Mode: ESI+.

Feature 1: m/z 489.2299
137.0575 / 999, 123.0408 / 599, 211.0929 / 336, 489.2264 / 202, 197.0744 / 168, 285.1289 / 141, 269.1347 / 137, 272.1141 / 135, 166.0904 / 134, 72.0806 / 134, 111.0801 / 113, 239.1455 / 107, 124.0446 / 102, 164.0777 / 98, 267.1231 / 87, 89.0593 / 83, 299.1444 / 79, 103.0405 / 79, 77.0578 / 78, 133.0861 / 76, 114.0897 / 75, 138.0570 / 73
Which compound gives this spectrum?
Best ion formula, uncertain: C19H33N6O9+. This spectrum alone may not be enough to confirm it. Estimated probability 0.61. Retention time: 1.0 min.
Candidates for C19H32N6O9 [M+H]+, with the chance of each: CCC(C)C(NC(=O)C(CC(N)=O)NC(=O)C(CCC(=O)O)NC(=O)C(N)CC(N)=O)C(=O)O 0.06 | CC(C)CC(NC(=O)C(CC(N)=O)NC(=O)C(CCC(=O)O)NC(=O)C(N)CC(N)=O)C(=O)O (in silico) 0.04 | not listed 0.90
Fragment ions: 72.0806 = C4H10N+ | 89.0593 = C4H9O2+ | 111.0801 = C7H11O+ | 133.0861 = C6H13O3+ | 239.1455 = C6H19N6O4+ | 272.1141 = C12H18NO6+ | 489.2264 = C19H33N6O9+ precursor

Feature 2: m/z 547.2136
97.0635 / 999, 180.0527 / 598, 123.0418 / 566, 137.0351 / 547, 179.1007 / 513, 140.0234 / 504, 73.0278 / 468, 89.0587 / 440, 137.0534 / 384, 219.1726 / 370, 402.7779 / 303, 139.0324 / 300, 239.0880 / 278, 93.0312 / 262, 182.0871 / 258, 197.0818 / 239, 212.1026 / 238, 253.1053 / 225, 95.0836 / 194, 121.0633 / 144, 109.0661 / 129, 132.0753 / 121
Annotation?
Small ions: 89.0587 C4H9O2+, 73.0278 C3H5O2+. Retention time: 1.2 min.

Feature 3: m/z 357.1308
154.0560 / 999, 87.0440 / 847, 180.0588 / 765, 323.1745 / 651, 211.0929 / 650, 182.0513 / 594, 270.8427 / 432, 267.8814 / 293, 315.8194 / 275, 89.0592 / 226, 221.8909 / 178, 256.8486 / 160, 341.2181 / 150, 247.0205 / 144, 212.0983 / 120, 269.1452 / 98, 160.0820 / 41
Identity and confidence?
Small ions: 89.0592 C4H9O2+, 87.0440 C4H7O2+. Retention time: 1.2 min.

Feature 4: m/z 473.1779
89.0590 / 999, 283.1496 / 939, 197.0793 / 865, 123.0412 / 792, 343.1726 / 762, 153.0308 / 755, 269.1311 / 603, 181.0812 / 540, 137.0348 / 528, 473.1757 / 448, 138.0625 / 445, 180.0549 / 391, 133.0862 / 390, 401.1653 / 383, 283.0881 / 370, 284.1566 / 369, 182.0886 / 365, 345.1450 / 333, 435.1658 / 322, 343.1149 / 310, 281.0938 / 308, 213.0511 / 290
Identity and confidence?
Small ions: 133.0862 C6H13O3+, 89.0590 C4H9O2+. Retention time: 1.3 min.

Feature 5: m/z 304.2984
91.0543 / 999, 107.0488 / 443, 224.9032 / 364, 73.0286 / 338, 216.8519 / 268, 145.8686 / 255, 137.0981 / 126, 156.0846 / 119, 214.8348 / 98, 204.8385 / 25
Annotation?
Ion formula C21H38N+; adduct and structure open. This scan alone may not settle the call. Much of the strong signal is not assigned to this ion. Retention time: 1.5 min.

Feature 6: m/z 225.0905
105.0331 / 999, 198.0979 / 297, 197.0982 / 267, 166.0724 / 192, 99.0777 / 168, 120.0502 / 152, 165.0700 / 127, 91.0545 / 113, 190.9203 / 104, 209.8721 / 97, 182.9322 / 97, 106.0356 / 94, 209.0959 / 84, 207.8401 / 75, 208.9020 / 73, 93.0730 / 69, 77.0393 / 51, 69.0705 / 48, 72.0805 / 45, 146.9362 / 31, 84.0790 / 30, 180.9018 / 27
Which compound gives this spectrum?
[M+H]+ of C15H12O2; best candidate, uncertain: Dibenzoylmethane, O=C(CC(=O)c1ccccc1)c1ccccc1. Likely class: Linear 1,3-diarylpropanoids. Estimated probability 0.62. Retention time: 1.5 min.
Candidates for C15H12O2 [M+H]+, with the chance of each: Dibenzoylmethane, O=C(CC(=O)c1ccccc1)c1ccccc1 0.62 | phenyl-(3-phenyloxiran-2-yl)methanone, O=C(c1ccccc1)C1OC1c1ccccc1 0.05 | not listed 0.33
Fragment ions: 77.0393 = C6H5+ | 91.0545 = C7H7+ | 105.0331 = C7H5O+ | 165.0700 = C13H9+ (C2H4O2 lost)

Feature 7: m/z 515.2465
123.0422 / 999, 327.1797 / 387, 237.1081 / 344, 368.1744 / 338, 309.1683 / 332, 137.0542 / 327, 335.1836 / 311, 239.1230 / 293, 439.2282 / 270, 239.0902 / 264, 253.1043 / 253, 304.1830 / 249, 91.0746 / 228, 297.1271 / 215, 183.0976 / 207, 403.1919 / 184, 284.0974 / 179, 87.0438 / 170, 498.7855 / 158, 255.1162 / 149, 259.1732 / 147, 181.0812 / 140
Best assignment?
Losses from the precursor: C6H12O6 to 335.1836. Small ions: 91.0746 C4H11O2+, 87.0438 C4H7O2+. Retention time: 1.5 min.

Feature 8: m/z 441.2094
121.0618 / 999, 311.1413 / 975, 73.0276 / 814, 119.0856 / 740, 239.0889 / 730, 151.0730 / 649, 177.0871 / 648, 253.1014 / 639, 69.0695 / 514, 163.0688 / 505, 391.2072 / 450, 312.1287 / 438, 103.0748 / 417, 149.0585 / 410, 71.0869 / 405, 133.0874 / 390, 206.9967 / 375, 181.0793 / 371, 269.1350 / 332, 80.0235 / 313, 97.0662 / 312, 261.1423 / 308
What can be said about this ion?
Small ions: 119.0856 C9H11+, 80.0235 C3H2N3+, 73.0276 C3H5O2+, 69.0695 C5H9+. Retention time: 1.7 min.

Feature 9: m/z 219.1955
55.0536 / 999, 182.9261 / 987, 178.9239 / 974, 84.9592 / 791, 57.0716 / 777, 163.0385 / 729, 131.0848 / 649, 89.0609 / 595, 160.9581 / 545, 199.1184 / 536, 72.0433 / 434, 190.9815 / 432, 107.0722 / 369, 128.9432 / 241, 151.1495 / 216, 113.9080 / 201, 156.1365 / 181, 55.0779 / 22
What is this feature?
Ion C12H27O3+, likely [M+H]+ of C12H26O3; structure open. Much of the strong signal is not assigned to this ion. Retention time: 1.9 min.

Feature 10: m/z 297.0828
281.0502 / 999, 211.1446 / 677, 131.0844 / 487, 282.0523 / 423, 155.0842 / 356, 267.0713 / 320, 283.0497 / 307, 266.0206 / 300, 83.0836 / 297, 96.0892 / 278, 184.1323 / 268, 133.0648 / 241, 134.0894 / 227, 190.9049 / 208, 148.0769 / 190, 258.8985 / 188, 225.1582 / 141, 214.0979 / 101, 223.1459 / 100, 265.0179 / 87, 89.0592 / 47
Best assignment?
Likely siloxane background ion. This scan alone may not settle the call. Estimated probability 0.93. Retention time: 1.9 min.

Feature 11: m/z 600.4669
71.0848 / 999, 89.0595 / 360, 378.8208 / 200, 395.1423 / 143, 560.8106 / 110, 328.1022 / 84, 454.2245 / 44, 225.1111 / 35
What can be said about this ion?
[M+NH4]+ of C30H62O10; a weak lead is Polidocanol, CCCCCCCCCCCCOCCOCCOCCOCCOCCOCCOCCOCCOCCO or something close to it. Likely class: Organooxygen compounds. Estimated probability 0.56. Retention time: 2.2 min.
Candidates for C30H62O10 [M+NH4]+, with the chance of each: Polidocanol, CCCCCCCCCCCCOCCOCCOCCOCCOCCOCCOCCOCCOCCO 0.56 | CCCCCCCOCCOCCOCCOCCOCCOCCOCCOCCOCCOCCCCC 0.09 | CCCCCCCCCCCCC(O)COCCOCCOCCOCCOCCOCCOCCOCCO 0.08 | CCCCCCCCOCCOCCOCCOCCOCCOCCOCCOCCOCCOCCCC 0.06 | CCCCCCCOCCOCCOCCOCCOCCOCCOCCOCCOCCOCC(C)CC 0.03 | not listed 0.18
Fragment ions: 71.0848 = C5H11+ | 89.0595 = C4H9O2+

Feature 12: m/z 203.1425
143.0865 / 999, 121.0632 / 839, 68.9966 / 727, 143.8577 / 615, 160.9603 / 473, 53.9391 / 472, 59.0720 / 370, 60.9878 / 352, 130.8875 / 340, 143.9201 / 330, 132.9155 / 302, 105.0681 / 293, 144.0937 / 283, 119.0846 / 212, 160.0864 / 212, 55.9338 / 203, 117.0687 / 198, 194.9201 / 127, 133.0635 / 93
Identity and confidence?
Small ions: 160.0864 C9H10N3+, 119.0846 C9H11+. Retention time: 2.3 min.

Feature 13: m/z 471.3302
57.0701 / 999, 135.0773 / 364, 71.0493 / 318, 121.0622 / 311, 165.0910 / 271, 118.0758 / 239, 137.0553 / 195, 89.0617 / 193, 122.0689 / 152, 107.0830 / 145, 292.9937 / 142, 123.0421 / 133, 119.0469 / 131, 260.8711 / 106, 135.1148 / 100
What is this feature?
Likely CC(C)(C)CC(C)(C)c1ccc(OCCOCCOCCOCCOCCOCCO)cc1 (C26H46O7, [M+H]+). Much of the strong signal is not assigned to this ion. Retention time: 3.2 min.

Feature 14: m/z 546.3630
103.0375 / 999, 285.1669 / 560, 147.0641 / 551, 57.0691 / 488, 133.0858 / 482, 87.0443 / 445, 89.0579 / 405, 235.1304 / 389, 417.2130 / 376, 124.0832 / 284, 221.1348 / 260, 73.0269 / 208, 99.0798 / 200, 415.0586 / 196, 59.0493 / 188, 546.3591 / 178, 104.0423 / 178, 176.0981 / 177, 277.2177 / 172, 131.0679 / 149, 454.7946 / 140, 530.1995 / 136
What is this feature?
Ion formula C28H52NO9+; adduct and structure open. This scan alone may not settle the call. Retention time: 3.4 min.

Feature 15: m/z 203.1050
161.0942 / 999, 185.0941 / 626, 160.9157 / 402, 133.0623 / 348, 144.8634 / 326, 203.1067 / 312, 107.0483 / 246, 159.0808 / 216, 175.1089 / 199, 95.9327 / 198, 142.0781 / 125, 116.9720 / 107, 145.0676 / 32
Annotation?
Losses from the precursor: H2O to 185.0941, CO to 175.1089, C2H2O to 161.0942. Retention time: 3.6 min.

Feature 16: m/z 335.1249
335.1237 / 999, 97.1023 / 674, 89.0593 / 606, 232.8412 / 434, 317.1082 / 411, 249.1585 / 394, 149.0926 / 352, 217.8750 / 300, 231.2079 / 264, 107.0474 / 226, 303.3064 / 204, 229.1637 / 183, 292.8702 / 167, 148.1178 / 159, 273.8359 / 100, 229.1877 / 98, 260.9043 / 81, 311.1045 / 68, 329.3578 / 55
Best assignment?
Best ion formula, uncertain: C19H20NaO4+. This scan alone may not settle the call. Retention time: 4.0 min.

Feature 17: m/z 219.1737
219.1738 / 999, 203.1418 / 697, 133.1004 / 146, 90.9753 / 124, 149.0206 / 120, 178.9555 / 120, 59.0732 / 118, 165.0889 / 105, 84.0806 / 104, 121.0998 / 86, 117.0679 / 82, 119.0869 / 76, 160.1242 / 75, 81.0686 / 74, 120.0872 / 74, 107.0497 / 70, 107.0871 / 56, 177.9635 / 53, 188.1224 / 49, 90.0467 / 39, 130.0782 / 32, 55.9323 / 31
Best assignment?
Small ions: 133.1004 C10H13+, 107.0497 C7H7O+. Retention time: 4.1 min.

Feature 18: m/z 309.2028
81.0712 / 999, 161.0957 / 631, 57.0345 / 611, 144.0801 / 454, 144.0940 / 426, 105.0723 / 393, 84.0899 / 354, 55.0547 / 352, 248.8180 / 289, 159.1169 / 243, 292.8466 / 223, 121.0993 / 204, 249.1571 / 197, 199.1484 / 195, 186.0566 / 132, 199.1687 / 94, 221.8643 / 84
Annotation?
Small ions: 144.0801 C10H10N+, 55.0547 C4H7+. Retention time: 5.1 min.

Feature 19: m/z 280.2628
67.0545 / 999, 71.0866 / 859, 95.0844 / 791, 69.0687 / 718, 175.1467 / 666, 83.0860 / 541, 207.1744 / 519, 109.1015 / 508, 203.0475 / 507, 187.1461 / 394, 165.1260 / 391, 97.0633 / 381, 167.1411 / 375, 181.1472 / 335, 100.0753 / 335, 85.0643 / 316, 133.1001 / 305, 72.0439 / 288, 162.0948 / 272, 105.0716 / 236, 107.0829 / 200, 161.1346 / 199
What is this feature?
A weak lead: FA 18:2 amide, C18H33NO, [M+H]+. Retention time: 5.3 min.

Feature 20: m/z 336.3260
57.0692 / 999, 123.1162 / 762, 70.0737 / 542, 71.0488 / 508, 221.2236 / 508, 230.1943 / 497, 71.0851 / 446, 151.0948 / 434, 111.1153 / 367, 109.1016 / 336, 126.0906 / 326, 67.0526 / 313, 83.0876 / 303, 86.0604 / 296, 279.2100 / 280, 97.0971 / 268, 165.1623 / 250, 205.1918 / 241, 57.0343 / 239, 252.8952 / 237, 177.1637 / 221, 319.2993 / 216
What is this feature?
Ion formula C22H42NO+; adduct and structure open. Retention time: 5.3 min.

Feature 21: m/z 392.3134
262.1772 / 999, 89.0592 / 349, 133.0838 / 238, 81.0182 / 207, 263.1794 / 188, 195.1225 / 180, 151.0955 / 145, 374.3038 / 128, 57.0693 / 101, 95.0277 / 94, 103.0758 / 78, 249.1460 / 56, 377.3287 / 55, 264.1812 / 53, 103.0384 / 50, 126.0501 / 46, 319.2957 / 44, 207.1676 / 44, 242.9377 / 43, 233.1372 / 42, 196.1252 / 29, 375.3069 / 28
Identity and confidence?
Best ion formula, uncertain: C22H43NNaO3+. Estimated probability 0.51. Retention time: 5.6 min.
Fragment ions: 57.0693 = C4H9+ | 103.0384 = C4H7O3+ | 103.0758 = C5H11O2+ | 249.1460 = C13H22NaO3+ | 262.1772 = C14H25NNaO2+ | 319.2957 = C20H40NaO+ (C2H3NO2 lost) | 374.3038 = C22H41NNaO2+ (H2O lost)

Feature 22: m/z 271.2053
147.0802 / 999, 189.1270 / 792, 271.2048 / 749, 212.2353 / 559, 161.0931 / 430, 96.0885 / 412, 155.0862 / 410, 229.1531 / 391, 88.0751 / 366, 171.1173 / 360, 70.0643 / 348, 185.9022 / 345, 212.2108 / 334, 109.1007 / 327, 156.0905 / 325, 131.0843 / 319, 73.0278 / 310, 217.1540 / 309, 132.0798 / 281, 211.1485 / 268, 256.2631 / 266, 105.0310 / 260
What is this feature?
Small ions: 171.1173 C13H15+, 155.0862 C12H11+, 109.1007 C8H13+, 70.0643 C4H8N+. Retention time: 5.9 min.

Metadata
Sample origin: Tunicata
Mass spectrometer: 6545 Q-TOF LC/MS
Preparation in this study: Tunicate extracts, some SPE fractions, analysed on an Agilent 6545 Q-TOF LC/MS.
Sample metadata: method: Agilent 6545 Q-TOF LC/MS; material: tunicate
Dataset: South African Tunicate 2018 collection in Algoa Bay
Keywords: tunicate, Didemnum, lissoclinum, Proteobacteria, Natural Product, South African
